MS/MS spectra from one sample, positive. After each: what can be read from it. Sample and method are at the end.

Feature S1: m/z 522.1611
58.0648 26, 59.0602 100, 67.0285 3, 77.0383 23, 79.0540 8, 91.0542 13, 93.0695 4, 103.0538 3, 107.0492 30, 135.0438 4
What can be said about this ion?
Small ions: 107.0492 C7H7O+, 91.0542 C7H7+, 79.0540 C6H7+, 77.0383 C6H5+, 59.0602 C2H7N2+, 58.0648 C3H8N+. Ranked ion formulas (unconfirmed): C25H24N5O8+ 0.10. It comes off at 4.4 min.

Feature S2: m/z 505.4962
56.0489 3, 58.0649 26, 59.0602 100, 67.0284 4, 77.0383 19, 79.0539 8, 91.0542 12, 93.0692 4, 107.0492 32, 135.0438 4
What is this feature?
Small ions: 107.0492 C7H7O+, 91.0542 C7H7+, 79.0539 C6H7+, 77.0383 C6H5+, 59.0602 C2H7N2+, 58.0649 C3H8N+. It comes off at 4.4 min.

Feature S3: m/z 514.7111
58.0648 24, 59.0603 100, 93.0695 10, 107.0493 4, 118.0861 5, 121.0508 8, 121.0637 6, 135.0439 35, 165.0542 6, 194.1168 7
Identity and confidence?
Small ions: 93.0695 C7H9+, 59.0603 C2H7N2+, 58.0648 C3H8N+. It comes off at 4.4 min.

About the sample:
Organism listed for the study: Water
Method: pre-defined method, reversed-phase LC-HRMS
Material: drinking water passive sampler extract
Repository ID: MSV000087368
